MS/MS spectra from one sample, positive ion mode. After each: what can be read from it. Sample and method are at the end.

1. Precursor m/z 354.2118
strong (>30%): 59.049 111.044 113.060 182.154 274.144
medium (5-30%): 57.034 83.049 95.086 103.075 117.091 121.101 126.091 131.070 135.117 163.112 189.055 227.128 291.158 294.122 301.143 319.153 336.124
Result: Tentative composition C15H32NO8+. Another ion of the same compound would help confirm this. (p = 0.67). RT = 15.2 min.
Peak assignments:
227.128 C12H19O4+
189.055 C11H9O3+
182.154 C11H20NO+
163.112 C11H15O+
135.117 C10H15+
131.070 C6H11O3+
121.101 C9H13+
117.091 C6H13O2+
113.060 C6H9O2+
111.044 C6H7O2+
103.075 C5H11O2+
95.086 C7H11+
83.049 C5H7O+
59.049 C3H7O+
57.034 C3H5O+

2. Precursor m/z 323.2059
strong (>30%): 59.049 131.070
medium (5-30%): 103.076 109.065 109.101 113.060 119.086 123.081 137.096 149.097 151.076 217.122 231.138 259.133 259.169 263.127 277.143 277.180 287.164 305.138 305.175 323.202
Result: Ion C15H31O7+, likely [M+H]+ of C15H30O7; structure open. Likely class: Organooxygen compounds. This scan alone may not settle the call. (p = 0.82). RT = 15.2 min.
Candidates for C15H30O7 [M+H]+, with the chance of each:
CC(O)COC(C)COC(C)COC(C)COC(C)C(=O)O (in silico), p=0.13
CC(O)COC(C)COC(C)COC(C)COCCC(=O)O, p=0.03
other, p=0.84
Peak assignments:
151.076 C9H11O2+
149.097 C10H13O+
137.096 C9H13O+
131.070 C6H11O3+
123.081 C8H11O+
119.086 C9H11+
113.060 C6H9O2+
109.101 C8H13+
109.065 C7H9O+
103.076 C5H11O2+
59.049 C3H7O+

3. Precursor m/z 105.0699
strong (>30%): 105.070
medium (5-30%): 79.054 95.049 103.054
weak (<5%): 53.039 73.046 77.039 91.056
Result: Ion formula C8H9+; adduct and structure open. RT = 15.2 min

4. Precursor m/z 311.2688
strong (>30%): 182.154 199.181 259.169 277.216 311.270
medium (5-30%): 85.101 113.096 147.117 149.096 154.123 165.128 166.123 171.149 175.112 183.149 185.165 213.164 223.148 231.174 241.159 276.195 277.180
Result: Tentative composition C18H35N2O2+. (p = 0.63). RT = 15.3 min.
Candidates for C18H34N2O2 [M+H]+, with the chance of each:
1-(4-heptanoylpiperazin-1-yl)heptan-1-one, CCCCCCC(=O)N1CCN(C(=O)CCCCCC)CC1, p=0.20
Jietacin A, C=C[N+]([O-])=NCCCCCCCC(=O)CCCCCC(C)C, p=0.04
other, p=0.76
Peak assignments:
311.270 precursor
199.181 C11H23N2O+
185.165 C10H21N2O+
183.149 C10H19N2O+
182.154 C11H20NO+
171.149 C9H19N2O+
166.123 C10H16NO+
165.128 C11H17O+
154.123 C9H16NO+
149.096 C10H13O+
147.117 C11H15+
113.096 C7H13O+
85.101 C6H13+

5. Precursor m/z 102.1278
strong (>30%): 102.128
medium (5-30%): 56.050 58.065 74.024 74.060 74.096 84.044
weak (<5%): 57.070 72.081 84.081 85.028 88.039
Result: Ion C6H16N+, likely [M+H]+ of C6H15N; structure open. RT = 15.3 min

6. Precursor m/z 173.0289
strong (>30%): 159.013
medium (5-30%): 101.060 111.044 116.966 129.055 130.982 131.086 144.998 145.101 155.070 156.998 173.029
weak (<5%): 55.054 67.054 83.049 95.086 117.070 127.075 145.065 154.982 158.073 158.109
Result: Unassigned. RT = 15.4 min

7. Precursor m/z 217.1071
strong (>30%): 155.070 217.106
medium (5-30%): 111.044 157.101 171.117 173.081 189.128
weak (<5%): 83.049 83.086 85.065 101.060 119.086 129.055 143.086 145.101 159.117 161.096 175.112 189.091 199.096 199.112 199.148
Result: Formula candidates: C10H17O5+ (score 0.78, explains 52%). The first would be C10H16O5 as [M+H]+. Assuming C10H17O5+: fragments: 199.096 C10H15O4+, 173.081 C8H13O4+, 155.070 C8H11O3+, 129.055 C6H9O3+, 119.086 C9H11+, 111.044 C6H7O2+, 101.060 C5H9O2+, 85.065 C5H9O+, 83.086 C6H11+, 83.049 C5H7O+. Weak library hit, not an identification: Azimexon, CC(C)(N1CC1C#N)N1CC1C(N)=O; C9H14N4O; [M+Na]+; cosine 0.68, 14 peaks. RT = 15.4 min

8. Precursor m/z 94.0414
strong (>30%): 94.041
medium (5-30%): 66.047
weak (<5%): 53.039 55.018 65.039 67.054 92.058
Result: Precursor loses CO to 66.047. Fragments with one fitting formula: 65.039 C5H5+, 55.018 C3H3O+, 53.039 C4H5+. RT = 15.4 min

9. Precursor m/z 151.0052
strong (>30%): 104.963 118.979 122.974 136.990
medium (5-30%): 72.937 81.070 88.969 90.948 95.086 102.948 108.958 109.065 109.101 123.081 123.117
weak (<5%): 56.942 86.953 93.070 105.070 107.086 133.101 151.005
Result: Likely inorganic or metal-containing ion. (p = 0.80). RT = 15.4 min

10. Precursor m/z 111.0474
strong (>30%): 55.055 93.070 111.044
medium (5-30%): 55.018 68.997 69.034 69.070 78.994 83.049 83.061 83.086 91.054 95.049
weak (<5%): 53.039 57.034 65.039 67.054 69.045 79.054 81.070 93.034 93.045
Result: Unknown. RT = 15.4 min

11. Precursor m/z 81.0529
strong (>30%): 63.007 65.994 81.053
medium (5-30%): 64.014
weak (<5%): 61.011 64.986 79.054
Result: Tentative composition C5H6N+. What was isolated is the M+1 isotope of that ion. RT = 15.4 min

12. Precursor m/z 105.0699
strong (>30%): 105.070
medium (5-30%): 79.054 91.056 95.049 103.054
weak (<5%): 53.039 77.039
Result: Ion formula C8H9+; adduct and structure open. RT = 15.4 min

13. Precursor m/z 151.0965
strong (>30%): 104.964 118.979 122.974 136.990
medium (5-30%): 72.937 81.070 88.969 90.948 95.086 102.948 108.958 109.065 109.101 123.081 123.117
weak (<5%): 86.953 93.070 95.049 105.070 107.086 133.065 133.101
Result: Ion C6H15O4+, likely [M+H]+ of C6H14O4; structure open. Much of the strong signal is not assigned to this ion. RT = 15.4 min

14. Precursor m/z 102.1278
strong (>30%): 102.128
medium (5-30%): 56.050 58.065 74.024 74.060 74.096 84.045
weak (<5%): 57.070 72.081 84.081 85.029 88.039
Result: Ion C6H16N+, likely [M+H]+ of C6H15N; structure open. RT = 15.5 min

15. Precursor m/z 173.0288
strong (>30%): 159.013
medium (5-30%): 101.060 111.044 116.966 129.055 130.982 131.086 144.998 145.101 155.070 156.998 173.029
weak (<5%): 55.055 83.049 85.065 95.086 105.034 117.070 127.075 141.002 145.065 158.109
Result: Precursor loses C2H4 to 144.998. Fragments with one fitting formula: 111.044 C6H7O2+, 101.060 C5H9O2+. RT = 15.5 min

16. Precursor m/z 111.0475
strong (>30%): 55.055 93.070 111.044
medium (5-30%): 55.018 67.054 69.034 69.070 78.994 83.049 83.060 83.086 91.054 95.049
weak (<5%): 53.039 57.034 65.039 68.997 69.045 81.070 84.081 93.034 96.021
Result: Unknown. RT = 15.6 min

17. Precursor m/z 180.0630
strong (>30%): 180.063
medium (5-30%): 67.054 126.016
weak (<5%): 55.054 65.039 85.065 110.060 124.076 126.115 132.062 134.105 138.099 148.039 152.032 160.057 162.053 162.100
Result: Tentative composition C7H9F3NO+. (p = 0.54). RT = 15.6 min.
Candidates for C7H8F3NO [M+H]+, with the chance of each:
O=C(N1C=CCCC1)C(F)(F)F (in silico), p=0.13
other, p=0.87
Peak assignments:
180.063 precursor
162.053 C7H7F3N+ (H2O lost)
160.057 C7H8F2NO+ (HF lost)
152.032 C5H5F3NO+ (C2H4 lost)
132.062 C6H8F2N+ (CHFO lost)
126.016 C3H3F3NO+ (C4H6 lost)
110.060 C6H8NO+ (CHF3 lost)
85.065 C5H9O+ (C2F3N lost)
67.054 C5H7+
65.039 C5H5+
55.054 C4H7+

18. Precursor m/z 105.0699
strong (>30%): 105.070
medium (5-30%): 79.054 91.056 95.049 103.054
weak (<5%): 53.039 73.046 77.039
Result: Ion formula C8H9+; adduct and structure open. RT = 15.6 min

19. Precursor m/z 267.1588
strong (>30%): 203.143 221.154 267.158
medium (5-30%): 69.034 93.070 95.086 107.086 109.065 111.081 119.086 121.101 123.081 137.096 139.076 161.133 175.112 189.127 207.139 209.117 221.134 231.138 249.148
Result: Precursor loses H2O to 249.148, 2 H2O to 231.138, CH2O2 to 221.154, CH2O2 + H2O to 203.143. Fragments with one fitting formula: 161.133 C12H17+, 123.081 C8H11O+, 121.101 C9H13+, 119.086 C9H11+, 111.081 C7H11O+, 109.065 C7H9O+, 107.086 C8H11+, 95.086 C7H11+, 93.070 C7H9+, 69.034 C4H5O+. RT = 15.6 min

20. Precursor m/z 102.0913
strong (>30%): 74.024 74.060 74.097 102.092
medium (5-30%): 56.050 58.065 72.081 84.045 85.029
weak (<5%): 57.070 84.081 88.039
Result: Ion formula C5H12NO+; adduct and structure open. (p = 1.00). RT = 15.6 min.
Peak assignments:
102.092 precursor
74.097 C4H12N+ (CO lost)
74.060 C3H8NO+ (C2H4 lost)
72.081 C4H10N+ (CH2O lost)
58.065 C3H8N+ (C2H4O lost)
57.070 C4H9+ (CH3NO lost)
56.050 C3H6N+ (C2H6O lost)

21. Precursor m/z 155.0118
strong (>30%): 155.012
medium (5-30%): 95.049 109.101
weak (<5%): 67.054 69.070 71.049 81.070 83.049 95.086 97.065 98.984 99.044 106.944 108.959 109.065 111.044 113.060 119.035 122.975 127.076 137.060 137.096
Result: Tentative composition C5H4ClN4+. RT = 15.7 min

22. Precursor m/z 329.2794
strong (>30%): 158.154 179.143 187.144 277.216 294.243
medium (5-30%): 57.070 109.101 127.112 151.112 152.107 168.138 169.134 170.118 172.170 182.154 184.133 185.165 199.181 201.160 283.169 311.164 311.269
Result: Tentative composition C18H37N2O3+. Another ion of the same compound would help confirm this. (p = 0.85). RT = 15.7 min.
Peak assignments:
311.269 C18H35N2O2+ (H2O lost)
294.243 C18H32NO2+ (H2O + NH3 lost)
201.160 C10H21N2O2+
199.181 C11H23N2O+
187.144 C9H19N2O2+
185.165 C10H21N2O+
184.133 C10H18NO2+
182.154 C11H20NO+
179.143 C12H19O+
172.170 C10H22NO+
170.118 C9H16NO2+
169.134 C9H17N2O+
168.138 C10H18NO+
158.154 C9H20NO+
152.107 C9H14NO+
151.112 C10H15O+
127.112 C8H15O+
109.101 C8H13+
57.070 C4H9+

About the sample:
Acquired on: Q Exactive HF
Sample metadata: method: LC-HRMS Q Exactive HF, positive mode; setting: river, Luxembourg monitoring; material: river surface water; extract: solid-phase extraction (HLB disk), acetonitrile/water 10:90
Study: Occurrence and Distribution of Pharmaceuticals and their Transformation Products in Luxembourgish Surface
